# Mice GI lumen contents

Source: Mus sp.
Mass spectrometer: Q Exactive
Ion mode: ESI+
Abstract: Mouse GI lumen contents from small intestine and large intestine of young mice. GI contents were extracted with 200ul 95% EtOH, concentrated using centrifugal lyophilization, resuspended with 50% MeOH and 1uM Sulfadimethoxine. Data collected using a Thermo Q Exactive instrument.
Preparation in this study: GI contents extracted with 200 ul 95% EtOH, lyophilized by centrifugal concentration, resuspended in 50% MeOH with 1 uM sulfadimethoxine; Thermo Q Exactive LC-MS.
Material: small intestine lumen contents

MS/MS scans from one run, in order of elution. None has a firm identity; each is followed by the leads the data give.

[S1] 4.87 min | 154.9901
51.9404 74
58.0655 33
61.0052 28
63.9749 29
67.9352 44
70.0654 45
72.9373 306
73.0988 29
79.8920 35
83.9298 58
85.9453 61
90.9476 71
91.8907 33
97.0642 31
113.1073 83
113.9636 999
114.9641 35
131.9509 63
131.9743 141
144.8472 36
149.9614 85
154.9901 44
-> Likely inorganic or metal-containing ion.

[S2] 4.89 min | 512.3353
55.8994 55
63.9192 43
70.0733 48
86.0963 150 C5H12N+
89.0595 142 C4H9O2+
90.9764 94
100.1157 57
104.1069 999 C5H14NO+
129.9334 55
139.0109 59
148.9243 59
184.0734 415 C5H15NO4P+
210.0876 60
254.1691 50
261.2550 72
308.7085 61
421.3048 57
502.7209 60
-> Ion formula probably C24H51NO8P+. The call may need more than this one scan.

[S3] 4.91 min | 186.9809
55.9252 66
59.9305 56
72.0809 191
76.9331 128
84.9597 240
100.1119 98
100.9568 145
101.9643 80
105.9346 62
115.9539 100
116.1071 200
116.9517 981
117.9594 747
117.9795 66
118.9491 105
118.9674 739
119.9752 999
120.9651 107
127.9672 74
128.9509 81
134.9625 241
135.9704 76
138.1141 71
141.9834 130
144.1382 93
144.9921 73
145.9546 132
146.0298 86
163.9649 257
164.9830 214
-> Likely inorganic or metal-containing ion.

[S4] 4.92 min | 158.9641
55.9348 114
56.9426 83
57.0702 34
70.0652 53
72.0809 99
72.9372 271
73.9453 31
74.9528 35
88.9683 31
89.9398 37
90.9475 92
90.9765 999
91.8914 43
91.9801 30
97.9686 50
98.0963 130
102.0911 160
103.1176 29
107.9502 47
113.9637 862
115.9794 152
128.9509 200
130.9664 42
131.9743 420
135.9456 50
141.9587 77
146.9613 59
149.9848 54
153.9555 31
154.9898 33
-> Likely inorganic or metal-containing ion.

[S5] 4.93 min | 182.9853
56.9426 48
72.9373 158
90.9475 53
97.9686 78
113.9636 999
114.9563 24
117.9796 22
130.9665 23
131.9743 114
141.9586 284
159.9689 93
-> Likely inorganic or metal-containing ion.

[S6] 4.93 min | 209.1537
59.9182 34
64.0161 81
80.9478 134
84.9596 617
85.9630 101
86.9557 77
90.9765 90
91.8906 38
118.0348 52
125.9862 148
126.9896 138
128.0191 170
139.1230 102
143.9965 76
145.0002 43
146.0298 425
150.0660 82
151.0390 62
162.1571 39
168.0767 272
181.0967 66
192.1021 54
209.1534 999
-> Ion formula probably C13H21O2+. The call may need more than this one scan. Much of the strong signal is not assigned to this ion.

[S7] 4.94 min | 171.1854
72.0445 35
72.0809 65 C4H10N+
86.0964 43 C5H12N+
88.9525 174
89.0709 72
89.9398 21
100.1120 999 C6H14N+
101.1154 61
113.1073 23
120.0325 21
128.1436 89 C8H18N+
130.0168 22
130.0612 34
130.9664 37
142.1465 100
148.0273 40
148.9768 30
171.1852 81 precursor
-> C10H23N2+; most likely C10H22N2 as [M+H]+. No structure assigned.

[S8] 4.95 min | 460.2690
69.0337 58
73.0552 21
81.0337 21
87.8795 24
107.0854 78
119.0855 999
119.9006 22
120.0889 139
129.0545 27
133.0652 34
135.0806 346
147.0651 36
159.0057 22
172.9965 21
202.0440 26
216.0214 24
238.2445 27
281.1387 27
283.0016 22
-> Small ions: 135.0806 C9H11O+, 119.0855 C9H11+, 107.0854 C8H11+, 69.0337 C4H5O+. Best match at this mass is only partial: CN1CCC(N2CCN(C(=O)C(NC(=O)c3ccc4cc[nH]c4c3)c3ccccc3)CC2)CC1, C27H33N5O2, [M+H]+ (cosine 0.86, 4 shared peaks).

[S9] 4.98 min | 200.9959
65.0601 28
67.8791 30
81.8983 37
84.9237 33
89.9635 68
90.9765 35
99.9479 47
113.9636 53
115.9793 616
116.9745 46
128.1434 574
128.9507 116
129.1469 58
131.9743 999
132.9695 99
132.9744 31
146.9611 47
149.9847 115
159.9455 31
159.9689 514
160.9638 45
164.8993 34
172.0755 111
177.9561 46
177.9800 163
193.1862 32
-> Likely inorganic or metal-containing ion.

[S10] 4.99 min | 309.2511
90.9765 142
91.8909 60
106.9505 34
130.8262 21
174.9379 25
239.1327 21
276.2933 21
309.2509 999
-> Ion formula probably C16H34N2NaO2+. This ion alone may not settle the call.

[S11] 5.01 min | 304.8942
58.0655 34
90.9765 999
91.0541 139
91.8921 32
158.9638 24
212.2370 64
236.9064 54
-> Likely inorganic or metal-containing ion. This scan alone may not settle the call.

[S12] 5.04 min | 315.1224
60.8922 26
64.9777 74
76.1002 29
90.9765 41
99.0437 39
105.0336 146 C7H5O+
149.0596 999 C9H9O2+
150.0629 118
227.0472 33
250.9008 40
263.1850 39
275.2084 87
-> C18H19O5+; most likely C18H18O5 as [M+H]+. No structure assigned. This scan alone may not settle the call.
Candidates for C18H18O5 [M+H]+, with the chance of each: 26% Diethylene glycol dibenzoate, O=C(OCCOCCOC(=O)c1ccccc1)c1ccccc1; 74% none of these

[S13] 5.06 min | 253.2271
58.8970 21
61.0400 33
65.0360 21
69.0701 57 C5H9+
70.0655 35 C4H8N+
73.0398 111 C2H5N2O+
81.0699 59 C6H9+
83.0856 67 C6H11+
95.0855 124 C7H11+
109.1012 107 C8H13+
123.0418 41
123.1168 101 C9H15+
137.0637 25
137.1325 66 C10H17+
140.1436 59 C9H18N+
166.1953 27
169.1336 70 C9H17N2O+
183.1493 39 C10H19N2O+
192.7886 26
193.1952 71 C14H25+
210.2217 116 C14H28N+
253.2271 999 precursor
-> Ion formula probably C15H29N2O+.

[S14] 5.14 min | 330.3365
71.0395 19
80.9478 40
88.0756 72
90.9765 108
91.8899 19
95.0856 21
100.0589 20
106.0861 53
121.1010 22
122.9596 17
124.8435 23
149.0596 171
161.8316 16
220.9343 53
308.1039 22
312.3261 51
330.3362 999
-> Composition C20H44NO2+; not identified further.

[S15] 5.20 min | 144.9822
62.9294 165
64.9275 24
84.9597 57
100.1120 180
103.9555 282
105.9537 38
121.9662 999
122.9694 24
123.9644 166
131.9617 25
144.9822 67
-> Likely inorganic or metal-containing ion.

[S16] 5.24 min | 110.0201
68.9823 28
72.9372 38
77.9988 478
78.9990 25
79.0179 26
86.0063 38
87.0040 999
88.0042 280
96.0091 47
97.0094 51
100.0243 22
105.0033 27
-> Likely magnesium adduct ion: MgC2H4N3O+.
